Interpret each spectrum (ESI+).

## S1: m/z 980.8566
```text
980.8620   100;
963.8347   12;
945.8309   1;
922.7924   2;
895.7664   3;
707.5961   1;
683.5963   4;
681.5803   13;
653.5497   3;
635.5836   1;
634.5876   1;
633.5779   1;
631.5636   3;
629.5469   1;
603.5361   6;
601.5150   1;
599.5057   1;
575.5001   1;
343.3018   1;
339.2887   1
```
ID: Ion formula probably C63H112NO6+. The selected precursor is its M+2 isotope peak. tR 645 s.

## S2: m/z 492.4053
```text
492.4044   71 precursor;
404.3965   3;
102.1275   100 C6H16N+
```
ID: Ion formula probably C30H54NO4+. tR 670 s.

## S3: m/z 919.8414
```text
919.8461   100 precursor;
902.8169   1;
646.5820   1;
632.5664   4;
631.5651   2;
620.5652   25;
619.5629   13;
618.5551   1;
606.5482   1 C38H72NO4+;
605.5500   2 C39H73O4+;
604.5345   14;
603.5294   9;
592.5347   4;
591.5355   2 C38H71O4+;
578.5215   1
```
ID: Ion formula probably C57H111N2O6+. Another ion of the same compound would help confirm this. tR 653 s.

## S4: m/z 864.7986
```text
829.7255   25;
804.7079   57;
691.6354   10;
689.6511   26;
679.6006   22;
605.5516   9 C39H73O4+;
599.5113   12;
591.4937   33;
578.5244   12;
577.5075   23 C36H67NO4+•;
575.5127   51;
573.4988   53;
551.5031   20 C35H67O4+;
550.4979   26;
550.4802   24 C34H64NO4+;
549.4929   54;
548.4851   51 C31H66NO6+;
547.4797   20;
547.4537   20;
524.4786   8;
523.4798   27;
521.4833   8;
88.1126   100;
60.0627   12;
59.0619   36
```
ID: Ion formula probably C54H106NO6+. Class: Glycerolipids. tR 610 s.

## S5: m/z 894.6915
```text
894.6905   100 precursor;
835.6144   9 C47H89NaO8P+ (loss of C3H9N);
711.6287   5;
607.5651   76;
579.5333   37
```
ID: Probably PC 42:1, C50H98NO8P, as [M+Na]+. tR 670 s.

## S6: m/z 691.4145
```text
691.4169   37 precursor;
413.2657   100;
301.1403   31 C16H22NaO4+
```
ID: Ion formula probably C40H60NaO8+. This scan alone may not settle the call. tR 663 s.

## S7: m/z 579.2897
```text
579.2918   21 precursor;
301.1404   100 C16H22NaO4+
```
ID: Ion formula probably C32H44NaO8+. This scan alone may not settle the call. tR 650 s.

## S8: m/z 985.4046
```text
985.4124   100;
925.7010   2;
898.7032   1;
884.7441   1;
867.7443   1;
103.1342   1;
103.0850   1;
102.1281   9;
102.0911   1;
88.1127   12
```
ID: By mass alone: 102.1281 C6H16N+, 88.1127 C5H14N+. tR 630 s.

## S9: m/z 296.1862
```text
279.1576   21 C16H23O4+ (loss of NH3);
205.0844   20;
149.0231   100 C8H5O3+;
121.0284   4
```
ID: [M+NH4]+ of C16H22O4; probably Dibutyl phthalate, CCCCOC(=O)c1ccccc1C(=O)OCCCC or a near isomer. tR 651 s.
Candidates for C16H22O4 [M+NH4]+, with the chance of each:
- 0.45 Dibutyl phthalate, CCCCOC(=O)c1ccccc1C(=O)OCCCC
- 0.03 Diisobutyl phthalate, CC(C)COC(=O)c1ccccc1C(=O)OCC(C)C
- 0.52 none of these

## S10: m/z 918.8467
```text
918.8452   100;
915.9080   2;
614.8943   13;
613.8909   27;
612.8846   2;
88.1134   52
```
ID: Ion formula probably C58H112NO6+. This scan alone may not settle the call. tR 622 s.

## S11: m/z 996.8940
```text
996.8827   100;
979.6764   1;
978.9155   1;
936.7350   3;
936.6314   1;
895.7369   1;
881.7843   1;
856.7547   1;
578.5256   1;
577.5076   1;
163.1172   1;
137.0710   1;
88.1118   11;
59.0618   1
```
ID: Ion formula probably C64H118NO6+. tR 636 s.

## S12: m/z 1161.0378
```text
1161.0337   87 precursor;
1143.0250   100 C72H136NO8+ (loss of H2O);
632.6302   3;
630.6141   13;
612.6061   4;
264.2682   3
```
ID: Likely formula C72H137NO9 ([M+H]+, ion C72H138NO9+). tR 646 s.

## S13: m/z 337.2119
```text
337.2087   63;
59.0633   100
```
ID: Composition C18H29N2O4+; not identified further. Another ion of the same compound would help confirm this. Much of the strong signal is not assigned to this ion. tR 649 s.

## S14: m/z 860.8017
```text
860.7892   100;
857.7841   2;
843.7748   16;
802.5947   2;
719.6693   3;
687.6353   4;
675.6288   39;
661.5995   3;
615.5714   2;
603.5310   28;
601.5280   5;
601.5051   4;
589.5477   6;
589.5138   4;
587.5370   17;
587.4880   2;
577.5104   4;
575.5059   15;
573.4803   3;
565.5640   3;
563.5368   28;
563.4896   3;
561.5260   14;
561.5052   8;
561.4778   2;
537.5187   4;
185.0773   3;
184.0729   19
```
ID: Losses from the precursor: NH3 to 843.7748. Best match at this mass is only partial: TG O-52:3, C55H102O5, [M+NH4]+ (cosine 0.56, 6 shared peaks). tR 650 s.

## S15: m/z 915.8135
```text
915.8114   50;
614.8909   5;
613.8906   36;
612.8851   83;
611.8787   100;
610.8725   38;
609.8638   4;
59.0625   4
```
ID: Composition C57H107N2O6+; not identified further. Another ion of the same compound would help confirm this. Much of the strong signal is not assigned to this ion. tR 627 s.

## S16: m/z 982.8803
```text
982.8721   100 precursor;
848.7625   5 C53H102NO6+;
848.7193   2;
824.7201   1;
602.5165   1 C38H68NO4+;
601.5313   1;
575.4919   1;
523.4611   1;
283.0549   1;
184.0761   3 C12H10NO+;
102.1277   18;
88.1112   3;
60.0817   1
```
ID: Composition C63H116NO6+; not identified further. This scan alone may not settle the call. tR 620 s.

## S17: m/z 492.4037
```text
492.4036   56 precursor;
404.3897   5 C27H50NO+ (loss of C3H4O3);
391.2850   4;
102.1285   100 C6H16N+
```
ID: Ion formula probably C30H54NO4+. tR 650 s.

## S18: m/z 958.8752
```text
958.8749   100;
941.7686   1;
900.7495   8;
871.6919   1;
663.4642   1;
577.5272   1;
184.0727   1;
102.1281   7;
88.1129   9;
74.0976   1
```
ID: Composition C61H116NO6+; not identified further. This scan alone may not settle the call. tR 630 s.

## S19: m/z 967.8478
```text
967.8423   100 precursor;
931.7428   2;
923.7562   2;
909.7842   2 C59H105O6+ (loss of C2H6N2);
909.7675   3 C57H101N2O6+ (loss of C4H10);
907.8014   4;
907.7476   1;
907.7102   2;
885.7844   1;
885.7587   3 C55H101N2O6+ (loss of C6H10);
883.7510   2;
882.7503   37 C56H100NO6+ (loss of C5H11N);
881.7274   2 C55H97N2O6+ (loss of C6H14);
866.7648   2;
645.5407   2 C41H73O5+;
59.0625   3
```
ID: Ion formula probably C61H111N2O6+. Another ion of the same compound would help confirm this. tR 635 s.

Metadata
Organism: Mus musculus
Strain: C57BL/6
Time: 16 weeks of age
Material: sciatic nerve
Treatment: control diet
Study: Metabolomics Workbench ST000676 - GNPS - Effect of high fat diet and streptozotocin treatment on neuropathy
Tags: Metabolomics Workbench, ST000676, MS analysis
